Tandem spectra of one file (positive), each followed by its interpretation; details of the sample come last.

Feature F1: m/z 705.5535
184.073:100 [C5H15NO4P+] 185.073:4 200.956:11 226.953:23 294.864:4 303.223:10 319.169:5 334.193:6 335.214:5 349.198:17 369.356:8 383.374:5 702.539:6 705.547:22 [C38H78N2O7P+ (precursor)]
-> Tentatively the lipid SM 33:1;O3 (C38H77N2O7P, [M+H]+). tR 8.9 min.

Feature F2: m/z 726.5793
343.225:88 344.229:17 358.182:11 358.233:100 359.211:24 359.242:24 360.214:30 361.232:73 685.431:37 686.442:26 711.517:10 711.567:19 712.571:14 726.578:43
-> Formula candidates: C42H81NO6P+ (75% of fragment height). tR 10.7 min.

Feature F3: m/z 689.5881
109.100:22 [C8H13+] 147.116:41 [C11H15+] 161.133:54 [C12H17+] 162.136:15 175.141:20 193.194:20 [C14H25+] 215.180:29 [C16H23+] 216.925:18 217.197:17 [C16H25+] 226.954:22 367.335:19 [C27H43+] 369.351:100 [C27H45+] 370.354:15 686.442:31
-> Tentatively the lipid CE 20:4;O (C47H76O3, [M+H]+). tR 11.0 min.

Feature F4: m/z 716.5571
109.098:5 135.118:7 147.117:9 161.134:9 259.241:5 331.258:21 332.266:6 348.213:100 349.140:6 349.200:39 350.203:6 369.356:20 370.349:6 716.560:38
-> Formula candidates: C40H79NO7P+ (91% of fragment height). Top candidate: [M+H]+ of C40H78NO7P. If C40H79NO7P+: main product ions: 370.349 C26H44N+, 259.241 C19H31+, 161.134 C12H17+, 147.117 C11H15+, 135.118 C10H15+. tR 9.7 min.

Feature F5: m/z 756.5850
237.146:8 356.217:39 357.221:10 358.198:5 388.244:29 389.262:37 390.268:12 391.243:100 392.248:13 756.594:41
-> Formula candidates: C43H83NO7P+ (95% of fragment height). tR 10.6 min.

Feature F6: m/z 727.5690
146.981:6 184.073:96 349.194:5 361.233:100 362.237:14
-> Tentative composition C41H80N2O6P+. tR 8.8 min.

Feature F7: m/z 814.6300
200.950:16 226.947:17 270.976:14 369.350:21 [C27H45+] 419.255:16 419.280:23 [C25H39O5+] 446.288:89 447.286:37 448.307:21 449.286:24 745.579:19 [C42H82O8P+ (C4H7N lost)] 786.595:13 [C44H85NO8P+ (C2H4 lost)] 812.625:15 814.629:100
-> Probably PC 38:2, C46H88NO8P, as [M+H]+. A better scan would help confirm this. tR 11.3 min.

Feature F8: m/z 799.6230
146.984:6 [C4H4O4P+] 184.025:6 184.073:100 200.953:8 226.953:8 361.235:5 419.233:10 419.281:38 420.256:6 432.275:10 435.272:5 729.574:5 730.579:7 [C41H81NO7P+ (C4H7N lost)] 799.623:24 [C45H88N2O7P+ (precursor)]
-> Tentative composition C45H88N2O7P+. tR 8.6 min.

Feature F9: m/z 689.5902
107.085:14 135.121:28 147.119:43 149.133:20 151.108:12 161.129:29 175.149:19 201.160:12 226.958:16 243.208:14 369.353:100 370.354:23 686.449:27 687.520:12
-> Tentative composition C47H77O3+. Some main peaks are unassigned, so the spectrum may be mixed. tR 10.4 min.

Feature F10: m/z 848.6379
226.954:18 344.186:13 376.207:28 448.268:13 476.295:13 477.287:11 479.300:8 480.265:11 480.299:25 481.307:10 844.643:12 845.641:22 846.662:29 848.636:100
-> Unknown. tR 10.7 min.

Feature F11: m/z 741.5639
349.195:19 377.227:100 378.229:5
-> Formula candidates: C41H77N2O9+ (89% of fragment height). tR 10.2 min.

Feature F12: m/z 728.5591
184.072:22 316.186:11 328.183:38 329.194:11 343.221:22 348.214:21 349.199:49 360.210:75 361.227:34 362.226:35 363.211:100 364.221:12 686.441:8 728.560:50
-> Formula candidates: C41H79NO7P+ (97% of fragment height). tR 9.7 min.

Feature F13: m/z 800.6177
200.951:21 226.951:25 349.201:23 [C20H29O5+] 400.248:19 419.271:73 420.279:28 432.238:38 432.277:37 433.266:22 434.229:19 731.550:20 [C41H80O8P+ (C4H7N lost)] 760.594:19 798.614:22 800.622:100 [C45H87NO8P+ (precursor)]
-> Tentative composition C45H87NO8P+. tR 9.2 min.

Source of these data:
Source given for the study: animalia
MS platform: maXis
Preparation in this study: Bile extracts, positive mode LC-MS/MS on a Bruker maXis instrument.
Method: positive mode LC-MS/MS, maXis
Material: bile
Study: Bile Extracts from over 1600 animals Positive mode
